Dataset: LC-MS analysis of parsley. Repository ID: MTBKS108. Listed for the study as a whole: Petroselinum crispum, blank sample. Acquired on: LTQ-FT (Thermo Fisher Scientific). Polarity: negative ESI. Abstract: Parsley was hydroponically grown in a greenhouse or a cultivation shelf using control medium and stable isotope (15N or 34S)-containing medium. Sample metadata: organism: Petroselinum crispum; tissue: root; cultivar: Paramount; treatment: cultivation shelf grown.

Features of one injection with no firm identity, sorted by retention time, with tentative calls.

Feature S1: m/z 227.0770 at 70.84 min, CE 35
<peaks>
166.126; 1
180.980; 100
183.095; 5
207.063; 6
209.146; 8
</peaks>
The ion is C7H15O8-. Another ion of the same compound would help confirm this. Much of the strong signal is not assigned to this ion. The spectrum may be mixed.

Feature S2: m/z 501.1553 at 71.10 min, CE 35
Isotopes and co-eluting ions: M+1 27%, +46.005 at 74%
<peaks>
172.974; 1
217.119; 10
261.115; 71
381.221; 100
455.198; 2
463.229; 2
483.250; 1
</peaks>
Formula: undetermined. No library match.

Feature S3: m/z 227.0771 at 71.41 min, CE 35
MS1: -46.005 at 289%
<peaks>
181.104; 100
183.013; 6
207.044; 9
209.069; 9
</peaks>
Ion formula probably C7H15O8-. Another ion of the same compound would help confirm this. Much of the strong signal is not assigned to this ion.

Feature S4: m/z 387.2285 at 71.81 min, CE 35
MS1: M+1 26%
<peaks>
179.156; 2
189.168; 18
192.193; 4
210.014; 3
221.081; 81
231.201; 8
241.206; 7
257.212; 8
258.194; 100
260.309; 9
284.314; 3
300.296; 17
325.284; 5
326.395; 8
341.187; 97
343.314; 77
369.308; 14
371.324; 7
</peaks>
Ion formula probably C22H31N2O4-.
Assigned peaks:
  221.081 = C12H13O4- loss of C10H18N2
  341.187 = C20H25N2O3- loss of C2H6O

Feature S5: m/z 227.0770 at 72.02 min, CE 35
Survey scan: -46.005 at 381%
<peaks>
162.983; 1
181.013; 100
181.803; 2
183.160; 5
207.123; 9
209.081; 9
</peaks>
Ion formula probably C7H15O8-. Another ion of the same compound would help confirm this. Much of the strong signal is not assigned to this ion.

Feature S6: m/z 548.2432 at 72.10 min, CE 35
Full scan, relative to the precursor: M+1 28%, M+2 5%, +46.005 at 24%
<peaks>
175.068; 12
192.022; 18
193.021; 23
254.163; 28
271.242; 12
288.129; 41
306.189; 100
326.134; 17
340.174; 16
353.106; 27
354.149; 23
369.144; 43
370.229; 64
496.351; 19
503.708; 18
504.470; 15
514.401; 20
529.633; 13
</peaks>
Ranked ion formulas (unconfirmed): C27H38N3O7S-, score 0.12. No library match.

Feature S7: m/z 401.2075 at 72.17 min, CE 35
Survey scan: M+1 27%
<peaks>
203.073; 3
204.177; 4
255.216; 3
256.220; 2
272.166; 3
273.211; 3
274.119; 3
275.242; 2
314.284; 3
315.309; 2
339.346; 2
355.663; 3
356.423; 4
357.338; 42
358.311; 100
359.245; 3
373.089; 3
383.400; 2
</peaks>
The ion is C22H29N2O5-. A better scan would help confirm this. Much of the strong signal is not assigned to this ion.

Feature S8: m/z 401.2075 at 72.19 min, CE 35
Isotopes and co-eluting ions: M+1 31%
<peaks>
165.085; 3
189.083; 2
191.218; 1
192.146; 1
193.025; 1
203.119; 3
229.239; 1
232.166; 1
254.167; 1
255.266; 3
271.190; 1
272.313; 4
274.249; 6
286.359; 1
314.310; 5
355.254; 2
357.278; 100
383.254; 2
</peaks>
The ion is C22H29N2O5-. A better scan would help confirm this. Much of the strong signal is not assigned to this ion.

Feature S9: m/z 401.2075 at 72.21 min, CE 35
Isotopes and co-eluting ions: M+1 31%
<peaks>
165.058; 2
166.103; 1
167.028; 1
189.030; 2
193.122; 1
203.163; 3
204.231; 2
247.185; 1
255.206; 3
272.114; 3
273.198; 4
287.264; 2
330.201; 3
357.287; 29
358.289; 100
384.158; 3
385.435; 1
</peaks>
The ion is C22H29N2O5-. A better scan would help confirm this. Much of the strong signal is not assigned to this ion.

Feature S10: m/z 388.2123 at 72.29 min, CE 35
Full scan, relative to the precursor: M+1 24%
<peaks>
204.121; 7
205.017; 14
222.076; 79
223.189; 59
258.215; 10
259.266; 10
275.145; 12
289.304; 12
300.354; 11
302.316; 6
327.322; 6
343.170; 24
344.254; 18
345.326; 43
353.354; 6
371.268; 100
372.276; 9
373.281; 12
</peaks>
Ion formula probably C22H30NO5-. A better scan would help confirm this. Much of the strong signal is not assigned to this ion.

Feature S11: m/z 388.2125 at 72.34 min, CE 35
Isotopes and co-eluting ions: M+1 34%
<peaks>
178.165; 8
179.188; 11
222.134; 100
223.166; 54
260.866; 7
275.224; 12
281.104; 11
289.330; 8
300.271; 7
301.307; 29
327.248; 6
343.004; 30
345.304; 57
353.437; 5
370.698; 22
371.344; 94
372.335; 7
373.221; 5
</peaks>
Ion formula probably C22H30NO5-. Much of the strong signal is not assigned to this ion.

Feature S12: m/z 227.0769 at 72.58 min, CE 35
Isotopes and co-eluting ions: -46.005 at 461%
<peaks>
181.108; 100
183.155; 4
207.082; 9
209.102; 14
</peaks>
The ion is C7H15O8-. A better scan would help confirm this. Much of the strong signal is not assigned to this ion.

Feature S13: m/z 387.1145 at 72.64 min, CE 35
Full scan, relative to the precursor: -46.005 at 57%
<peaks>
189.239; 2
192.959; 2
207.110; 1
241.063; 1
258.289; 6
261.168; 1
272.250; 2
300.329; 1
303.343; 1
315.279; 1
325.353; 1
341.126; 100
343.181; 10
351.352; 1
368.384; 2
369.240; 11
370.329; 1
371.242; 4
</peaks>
Ranked ion formulas (unconfirmed): C21H18F3N2S-, score 0.48. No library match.

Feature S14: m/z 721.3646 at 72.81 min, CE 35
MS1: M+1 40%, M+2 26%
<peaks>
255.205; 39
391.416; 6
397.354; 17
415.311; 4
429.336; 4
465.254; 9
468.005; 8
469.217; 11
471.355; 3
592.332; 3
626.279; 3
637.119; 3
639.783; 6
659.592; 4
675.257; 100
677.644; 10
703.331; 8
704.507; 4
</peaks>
Ion formula probably C34H57O16-. A better scan would help confirm this. Much of the strong signal is not assigned to this ion.

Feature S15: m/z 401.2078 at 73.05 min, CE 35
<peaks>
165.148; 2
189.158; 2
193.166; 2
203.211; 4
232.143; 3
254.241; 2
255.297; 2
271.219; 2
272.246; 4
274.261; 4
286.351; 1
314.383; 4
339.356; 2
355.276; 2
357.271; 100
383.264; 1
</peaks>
The ion is C22H29N2O5-. A better scan would help confirm this. Much of the strong signal is not assigned to this ion.

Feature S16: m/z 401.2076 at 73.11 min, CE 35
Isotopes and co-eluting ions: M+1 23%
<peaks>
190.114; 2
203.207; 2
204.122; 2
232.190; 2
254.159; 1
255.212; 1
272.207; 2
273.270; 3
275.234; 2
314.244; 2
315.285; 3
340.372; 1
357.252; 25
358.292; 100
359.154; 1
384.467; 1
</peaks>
The ion is C22H29N2O5-. A better scan would help confirm this. Much of the strong signal is not assigned to this ion.

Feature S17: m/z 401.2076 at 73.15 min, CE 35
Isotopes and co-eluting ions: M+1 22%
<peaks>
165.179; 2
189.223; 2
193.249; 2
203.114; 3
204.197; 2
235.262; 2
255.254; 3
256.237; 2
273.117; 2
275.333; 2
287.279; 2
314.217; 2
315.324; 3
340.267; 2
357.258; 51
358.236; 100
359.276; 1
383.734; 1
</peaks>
The ion is C22H29N2O5-. A better scan would help confirm this. Much of the strong signal is not assigned to this ion.

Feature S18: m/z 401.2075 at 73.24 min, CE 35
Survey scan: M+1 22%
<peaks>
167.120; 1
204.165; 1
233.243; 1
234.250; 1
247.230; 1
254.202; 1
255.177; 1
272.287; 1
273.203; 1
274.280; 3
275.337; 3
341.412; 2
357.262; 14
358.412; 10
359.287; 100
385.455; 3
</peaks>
The ion is C22H29N2O5-. A better scan would help confirm this. Much of the strong signal is not assigned to this ion.

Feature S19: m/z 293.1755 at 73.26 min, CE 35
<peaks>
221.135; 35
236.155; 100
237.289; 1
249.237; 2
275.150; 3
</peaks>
Ion formula probably C17H25O4-. A better scan would help confirm this. Much of the strong signal is not assigned to this ion.

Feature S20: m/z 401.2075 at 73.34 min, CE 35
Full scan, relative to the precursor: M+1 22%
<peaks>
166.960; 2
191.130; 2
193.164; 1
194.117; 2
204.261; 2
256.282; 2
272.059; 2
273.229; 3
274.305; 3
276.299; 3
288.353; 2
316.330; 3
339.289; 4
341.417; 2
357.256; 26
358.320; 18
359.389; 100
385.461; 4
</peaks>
The ion is C22H29N2O5-. A better scan would help confirm this. Much of the strong signal is not assigned to this ion.

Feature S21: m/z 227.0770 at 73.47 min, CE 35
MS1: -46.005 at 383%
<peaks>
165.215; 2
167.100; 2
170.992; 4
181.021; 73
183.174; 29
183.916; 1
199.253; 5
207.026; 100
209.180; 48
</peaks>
The ion is C7H15O8-. Another ion of the same compound would help confirm this. Much of the strong signal is not assigned to this ion.

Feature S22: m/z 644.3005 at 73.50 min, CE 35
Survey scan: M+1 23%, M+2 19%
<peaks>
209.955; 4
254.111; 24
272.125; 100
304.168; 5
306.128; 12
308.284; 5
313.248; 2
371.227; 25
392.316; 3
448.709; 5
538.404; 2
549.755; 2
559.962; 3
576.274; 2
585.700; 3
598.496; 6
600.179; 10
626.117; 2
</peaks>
Ranked ion formulas (unconfirmed): C33H46N3O8S-, score 0.12. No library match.

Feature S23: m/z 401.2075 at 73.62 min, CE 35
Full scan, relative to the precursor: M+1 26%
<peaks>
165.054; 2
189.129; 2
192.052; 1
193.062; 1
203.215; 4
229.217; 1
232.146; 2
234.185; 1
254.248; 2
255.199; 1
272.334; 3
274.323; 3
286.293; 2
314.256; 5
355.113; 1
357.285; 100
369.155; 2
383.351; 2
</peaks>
The ion is C22H29N2O5-. A better scan would help confirm this. Much of the strong signal is not assigned to this ion.

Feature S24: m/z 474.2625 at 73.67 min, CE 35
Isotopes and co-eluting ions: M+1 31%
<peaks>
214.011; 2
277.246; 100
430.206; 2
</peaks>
The ion is C23H41NO7P-. A better scan would help confirm this.

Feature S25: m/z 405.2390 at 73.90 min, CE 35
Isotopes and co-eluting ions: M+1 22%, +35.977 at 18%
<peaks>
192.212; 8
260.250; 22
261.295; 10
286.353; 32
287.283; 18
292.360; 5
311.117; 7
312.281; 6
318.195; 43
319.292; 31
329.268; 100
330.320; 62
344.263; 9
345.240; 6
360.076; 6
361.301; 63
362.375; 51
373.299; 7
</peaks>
The ion is C22H33N2O5-. A better scan would help confirm this. Much of the strong signal is not assigned to this ion.
